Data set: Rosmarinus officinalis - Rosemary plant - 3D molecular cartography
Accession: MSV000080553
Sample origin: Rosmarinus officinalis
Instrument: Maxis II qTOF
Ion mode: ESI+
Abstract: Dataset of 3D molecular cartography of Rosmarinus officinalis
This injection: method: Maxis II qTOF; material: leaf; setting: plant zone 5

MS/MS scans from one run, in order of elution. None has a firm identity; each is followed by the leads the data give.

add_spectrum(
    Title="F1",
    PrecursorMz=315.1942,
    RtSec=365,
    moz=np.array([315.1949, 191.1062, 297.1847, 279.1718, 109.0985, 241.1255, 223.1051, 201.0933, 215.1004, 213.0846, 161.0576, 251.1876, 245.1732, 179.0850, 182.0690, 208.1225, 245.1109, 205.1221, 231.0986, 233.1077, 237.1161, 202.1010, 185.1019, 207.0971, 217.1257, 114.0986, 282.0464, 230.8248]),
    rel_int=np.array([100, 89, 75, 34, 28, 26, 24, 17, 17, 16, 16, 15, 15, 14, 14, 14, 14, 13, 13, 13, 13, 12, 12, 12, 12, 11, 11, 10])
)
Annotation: Best ion formula, uncertain: C20H27O3+. Much of the strong signal is not assigned to this ion.

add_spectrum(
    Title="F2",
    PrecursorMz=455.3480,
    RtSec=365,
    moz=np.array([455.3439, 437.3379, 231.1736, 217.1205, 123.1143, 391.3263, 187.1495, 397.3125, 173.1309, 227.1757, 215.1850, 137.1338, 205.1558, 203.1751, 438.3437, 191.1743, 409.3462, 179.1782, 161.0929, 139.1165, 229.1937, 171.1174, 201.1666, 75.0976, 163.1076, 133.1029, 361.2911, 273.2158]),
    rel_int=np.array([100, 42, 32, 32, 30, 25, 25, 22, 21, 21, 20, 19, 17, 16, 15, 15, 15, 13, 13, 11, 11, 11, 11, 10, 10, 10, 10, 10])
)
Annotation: Mass differences fit H2O to 437.3379. Fragments with one fitting formula: 171.1174 C13H15+, 163.1076 C6H15N2O3+.

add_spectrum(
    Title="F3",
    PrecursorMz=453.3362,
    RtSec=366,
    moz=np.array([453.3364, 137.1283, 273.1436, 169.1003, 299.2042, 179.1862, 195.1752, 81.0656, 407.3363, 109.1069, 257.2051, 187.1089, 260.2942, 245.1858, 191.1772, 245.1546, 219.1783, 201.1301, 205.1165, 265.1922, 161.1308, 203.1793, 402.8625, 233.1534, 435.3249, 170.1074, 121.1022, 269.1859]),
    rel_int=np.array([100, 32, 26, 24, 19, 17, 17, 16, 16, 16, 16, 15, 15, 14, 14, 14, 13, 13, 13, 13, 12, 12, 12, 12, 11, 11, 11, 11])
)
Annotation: Best ion formula, uncertain: C30H45O3+. Much of the strong signal is not assigned to this ion.

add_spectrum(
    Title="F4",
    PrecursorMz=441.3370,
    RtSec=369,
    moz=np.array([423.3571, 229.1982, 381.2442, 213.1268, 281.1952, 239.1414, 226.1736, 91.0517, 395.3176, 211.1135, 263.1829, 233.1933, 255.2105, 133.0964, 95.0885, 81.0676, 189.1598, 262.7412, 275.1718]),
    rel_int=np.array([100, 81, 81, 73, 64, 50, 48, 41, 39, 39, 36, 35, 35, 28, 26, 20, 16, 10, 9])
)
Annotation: Best ion formula, uncertain: C29H45O3+. The call may need more than this one scan. Much of the strong signal is not assigned to this ion.

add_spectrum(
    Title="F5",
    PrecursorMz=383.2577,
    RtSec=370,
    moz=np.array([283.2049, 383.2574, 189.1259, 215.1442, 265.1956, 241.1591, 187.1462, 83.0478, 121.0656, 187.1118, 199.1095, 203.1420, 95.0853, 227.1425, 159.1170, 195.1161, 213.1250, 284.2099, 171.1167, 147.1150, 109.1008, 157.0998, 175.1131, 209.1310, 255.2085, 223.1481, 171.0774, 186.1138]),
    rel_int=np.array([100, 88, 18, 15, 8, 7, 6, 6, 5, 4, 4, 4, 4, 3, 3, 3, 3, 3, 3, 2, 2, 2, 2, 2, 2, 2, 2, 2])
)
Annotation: Best ion formula, uncertain: C25H35O3+. Estimated probability 0.82.
Peaks: 383.2574 C25H35O3+ precursor; 283.2049 C20H27O+; 265.1956 C20H25+; 241.1591 C17H21O+; 203.1420 C14H19O+; 187.1118 C13H15O+

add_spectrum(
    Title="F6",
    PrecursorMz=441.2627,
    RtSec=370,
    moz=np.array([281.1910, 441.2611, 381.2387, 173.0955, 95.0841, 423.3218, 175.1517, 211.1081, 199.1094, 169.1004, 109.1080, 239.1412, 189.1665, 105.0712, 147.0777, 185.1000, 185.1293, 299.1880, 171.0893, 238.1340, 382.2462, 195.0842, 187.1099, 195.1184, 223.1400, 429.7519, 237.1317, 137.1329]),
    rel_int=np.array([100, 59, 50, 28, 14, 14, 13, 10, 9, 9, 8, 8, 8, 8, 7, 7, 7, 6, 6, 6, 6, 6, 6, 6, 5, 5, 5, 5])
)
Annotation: Best ion formula, uncertain: C27H37O5+. Estimated probability 0.85.
Peaks: 441.2611 C27H37O5+ precursor; 281.1910 C20H25O+; 173.0955 C12H13O+; 169.1004 C13H13+; 137.1329 C10H17+

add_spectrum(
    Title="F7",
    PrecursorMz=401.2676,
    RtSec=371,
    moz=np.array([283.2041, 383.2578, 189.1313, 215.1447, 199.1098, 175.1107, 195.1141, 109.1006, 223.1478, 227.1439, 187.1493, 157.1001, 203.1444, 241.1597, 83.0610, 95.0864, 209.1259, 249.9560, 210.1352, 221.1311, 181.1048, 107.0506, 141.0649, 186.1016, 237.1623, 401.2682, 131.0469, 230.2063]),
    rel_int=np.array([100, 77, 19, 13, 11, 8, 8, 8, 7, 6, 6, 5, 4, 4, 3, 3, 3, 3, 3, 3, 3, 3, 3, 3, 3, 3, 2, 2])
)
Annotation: Best ion formula, uncertain: C25H37O4+. This scan alone may not settle the call. Estimated probability 0.88.
Peaks: 401.2682 C25H37O4+ precursor; 383.2578 C25H35O3+; 283.2041 C20H27O+; 223.1478 C17H19+; 175.1107 C12H15O+; 157.1001 C12H13+; 109.1006 C8H13+

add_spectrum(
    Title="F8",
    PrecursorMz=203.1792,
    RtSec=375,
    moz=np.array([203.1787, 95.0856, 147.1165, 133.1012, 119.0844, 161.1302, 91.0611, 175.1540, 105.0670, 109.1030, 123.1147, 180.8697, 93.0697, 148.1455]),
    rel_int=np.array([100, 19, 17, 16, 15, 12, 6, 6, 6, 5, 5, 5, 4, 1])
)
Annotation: Likely formula C15H24O ([M+H-H2O]+, ion C15H23+). This scan alone may not settle the call. Estimated probability 0.88.
Peaks: 203.1787 C15H23+ precursor; 147.1165 C11H15+; 133.1012 C10H13+; 119.0844 C9H11+; 95.0856 C7H11+; 93.0697 C7H9+

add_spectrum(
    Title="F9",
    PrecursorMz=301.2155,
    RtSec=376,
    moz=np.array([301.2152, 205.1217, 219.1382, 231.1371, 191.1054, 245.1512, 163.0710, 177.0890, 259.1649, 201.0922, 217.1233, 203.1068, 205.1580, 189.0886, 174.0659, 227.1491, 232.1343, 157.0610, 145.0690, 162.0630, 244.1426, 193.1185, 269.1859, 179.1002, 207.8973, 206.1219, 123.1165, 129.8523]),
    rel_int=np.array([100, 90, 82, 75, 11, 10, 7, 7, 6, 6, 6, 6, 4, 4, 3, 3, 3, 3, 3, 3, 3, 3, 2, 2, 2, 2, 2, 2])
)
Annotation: Best ion formula, uncertain: C20H29O2+. Estimated probability 0.73.
Peaks: 301.2152 C20H29O2+ precursor; 231.1371 C15H19O2+; 219.1382 C14H19O2+; 205.1580 C14H21O+; 205.1217 C13H17O2+; 203.1068 C13H15O2+; 191.1054 C12H15O2+

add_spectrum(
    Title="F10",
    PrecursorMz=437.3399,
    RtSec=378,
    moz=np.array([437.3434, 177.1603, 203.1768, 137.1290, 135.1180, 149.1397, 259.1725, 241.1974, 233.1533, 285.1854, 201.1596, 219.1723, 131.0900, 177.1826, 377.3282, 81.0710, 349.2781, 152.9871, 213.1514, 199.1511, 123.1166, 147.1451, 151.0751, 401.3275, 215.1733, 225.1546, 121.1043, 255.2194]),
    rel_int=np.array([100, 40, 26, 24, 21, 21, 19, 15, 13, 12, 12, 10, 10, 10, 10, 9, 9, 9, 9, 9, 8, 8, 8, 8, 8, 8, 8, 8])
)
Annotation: Best ion formula, uncertain: C30H45O2+.

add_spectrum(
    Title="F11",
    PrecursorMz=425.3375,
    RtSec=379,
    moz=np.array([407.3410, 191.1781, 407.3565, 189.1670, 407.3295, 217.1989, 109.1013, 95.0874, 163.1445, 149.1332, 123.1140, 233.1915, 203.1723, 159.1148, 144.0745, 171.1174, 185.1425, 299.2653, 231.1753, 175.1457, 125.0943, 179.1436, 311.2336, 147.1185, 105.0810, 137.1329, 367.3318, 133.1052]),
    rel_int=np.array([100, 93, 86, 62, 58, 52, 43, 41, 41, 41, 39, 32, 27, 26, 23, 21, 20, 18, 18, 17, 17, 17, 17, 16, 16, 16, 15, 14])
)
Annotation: Fragments with one fitting formula: 171.1174 C13H15+, 137.1329 C10H17+, 109.1013 C8H13+.

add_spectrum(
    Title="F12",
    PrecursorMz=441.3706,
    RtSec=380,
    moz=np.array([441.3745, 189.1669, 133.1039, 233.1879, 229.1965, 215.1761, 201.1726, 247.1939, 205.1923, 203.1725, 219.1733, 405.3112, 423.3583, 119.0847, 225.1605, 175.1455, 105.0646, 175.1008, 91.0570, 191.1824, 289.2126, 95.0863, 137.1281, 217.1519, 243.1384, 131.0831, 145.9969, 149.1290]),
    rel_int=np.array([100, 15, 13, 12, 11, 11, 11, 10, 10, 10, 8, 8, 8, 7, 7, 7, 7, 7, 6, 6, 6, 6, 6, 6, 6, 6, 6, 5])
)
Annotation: Best ion formula, uncertain: C30H49O2+.

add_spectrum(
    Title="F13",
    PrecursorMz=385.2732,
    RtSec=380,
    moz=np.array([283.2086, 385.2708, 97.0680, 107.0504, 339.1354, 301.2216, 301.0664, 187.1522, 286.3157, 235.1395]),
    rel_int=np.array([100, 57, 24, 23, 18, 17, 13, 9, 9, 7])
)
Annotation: Best ion formula, uncertain: C25H37O3+. This scan alone may not settle the call. Much of the strong signal is not assigned to this ion.

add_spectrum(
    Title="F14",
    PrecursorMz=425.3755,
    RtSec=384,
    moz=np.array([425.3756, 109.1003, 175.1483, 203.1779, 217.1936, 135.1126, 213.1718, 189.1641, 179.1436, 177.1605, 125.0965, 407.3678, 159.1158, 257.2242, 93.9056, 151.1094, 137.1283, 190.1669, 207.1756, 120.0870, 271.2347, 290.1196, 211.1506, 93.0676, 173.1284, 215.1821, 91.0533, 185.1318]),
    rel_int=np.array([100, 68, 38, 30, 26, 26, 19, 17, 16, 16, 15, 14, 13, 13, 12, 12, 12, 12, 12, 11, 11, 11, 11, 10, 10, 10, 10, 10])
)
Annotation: Best ion formula, uncertain: C30H49O+.

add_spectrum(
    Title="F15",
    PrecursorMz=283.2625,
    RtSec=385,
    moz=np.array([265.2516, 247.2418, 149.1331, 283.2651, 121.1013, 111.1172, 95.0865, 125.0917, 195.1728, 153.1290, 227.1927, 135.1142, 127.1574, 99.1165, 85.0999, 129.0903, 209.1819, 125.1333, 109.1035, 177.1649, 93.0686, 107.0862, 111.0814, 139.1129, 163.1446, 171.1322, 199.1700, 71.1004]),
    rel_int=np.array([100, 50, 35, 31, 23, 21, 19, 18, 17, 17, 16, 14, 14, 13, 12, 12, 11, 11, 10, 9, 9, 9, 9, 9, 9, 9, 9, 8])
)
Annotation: The ion is C18H35O2+. This scan alone may not settle the call. Estimated probability 0.98.
Peaks: 283.2651 C18H35O2+ precursor; 265.2516 C18H33O+; 247.2418 C18H31+; 199.1700 C12H23O2+; 149.1331 C11H17+; 129.0903 C7H13O2+; 121.1013 C9H13+; 111.1172 C8H15+; 107.0862 C8H11+; 99.1165 C7H15+

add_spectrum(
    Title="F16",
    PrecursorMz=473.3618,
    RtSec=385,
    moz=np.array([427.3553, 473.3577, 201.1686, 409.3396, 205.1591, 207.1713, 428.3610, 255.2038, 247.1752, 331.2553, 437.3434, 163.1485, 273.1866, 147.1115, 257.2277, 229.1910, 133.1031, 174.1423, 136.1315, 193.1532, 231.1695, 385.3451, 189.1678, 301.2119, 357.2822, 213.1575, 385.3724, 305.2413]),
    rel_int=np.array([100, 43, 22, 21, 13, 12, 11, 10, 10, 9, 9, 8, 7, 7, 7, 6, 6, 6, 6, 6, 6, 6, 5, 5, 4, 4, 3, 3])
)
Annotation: The ion is C30H49O4+. This scan alone may not settle the call. Estimated probability 0.98.
Candidates for C30H48O4 [M+H]+, with the chance of each: Maslinic acid, CC1(C)CCC2(C(=O)O)CCC3(C)C(=CCC4C5(C)CC(O)C(O)C(C)(C)C5CCC43C)C2C1, p=0.09; Hederagenin, CC1(C)CCC2(C(=O)O)CCC3(C)C(=CCC4C5(C)CCC(O)C(C)(CO)C5CCC43C)C2C1, p=0.06; Corosolic acid, CC1CCC2(C(=O)O)CCC3(C)C(=CCC4C5(C)CC(O)C(O)C(C)(C)C5CCC43C)C2C1C, p=0.04; none of these, p=0.81
Peaks: 473.3577 C30H49O4+ precursor; 427.3553 C29H47O2+; 385.3451 C27H45O+; 205.1591 C14H21O+; 163.1485 C12H19+

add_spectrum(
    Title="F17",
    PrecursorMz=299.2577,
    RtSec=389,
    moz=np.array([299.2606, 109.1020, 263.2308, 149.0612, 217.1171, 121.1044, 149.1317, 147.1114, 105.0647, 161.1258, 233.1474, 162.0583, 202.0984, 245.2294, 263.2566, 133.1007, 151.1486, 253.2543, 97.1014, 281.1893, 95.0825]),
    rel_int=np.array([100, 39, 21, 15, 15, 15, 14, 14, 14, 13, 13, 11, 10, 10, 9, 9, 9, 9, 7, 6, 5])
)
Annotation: Fragments with one fitting formula: 151.1486 C11H19+, 97.1014 C7H13+.

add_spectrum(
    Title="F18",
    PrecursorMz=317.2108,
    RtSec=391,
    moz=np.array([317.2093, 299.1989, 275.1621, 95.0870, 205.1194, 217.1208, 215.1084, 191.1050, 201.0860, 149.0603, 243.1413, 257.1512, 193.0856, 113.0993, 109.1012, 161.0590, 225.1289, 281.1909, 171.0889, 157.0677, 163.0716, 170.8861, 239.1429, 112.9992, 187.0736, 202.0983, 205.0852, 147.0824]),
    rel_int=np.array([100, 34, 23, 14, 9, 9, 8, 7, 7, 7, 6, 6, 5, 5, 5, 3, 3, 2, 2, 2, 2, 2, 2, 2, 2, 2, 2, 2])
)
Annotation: Likely formula C20H28O3 ([M+H]+, ion C20H29O3+).

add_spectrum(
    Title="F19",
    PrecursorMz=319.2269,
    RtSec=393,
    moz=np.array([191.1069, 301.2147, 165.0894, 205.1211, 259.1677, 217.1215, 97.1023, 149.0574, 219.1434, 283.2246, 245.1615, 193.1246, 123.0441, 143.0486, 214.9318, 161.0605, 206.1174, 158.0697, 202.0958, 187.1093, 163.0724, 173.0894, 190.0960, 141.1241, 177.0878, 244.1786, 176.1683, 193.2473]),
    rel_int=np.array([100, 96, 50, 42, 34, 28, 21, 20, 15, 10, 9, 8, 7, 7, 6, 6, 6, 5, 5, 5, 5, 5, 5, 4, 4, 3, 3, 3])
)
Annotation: The ion is C20H31O3+. This scan alone may not settle the call. Estimated probability 0.97.
Peaks: 301.2147 C20H29O2+; 259.1677 C17H23O2+; 217.1215 C14H17O2+; 205.1211 C13H17O2+; 191.1069 C12H15O2+; 143.0486 C10H7O+; 123.0441 C7H7O2+
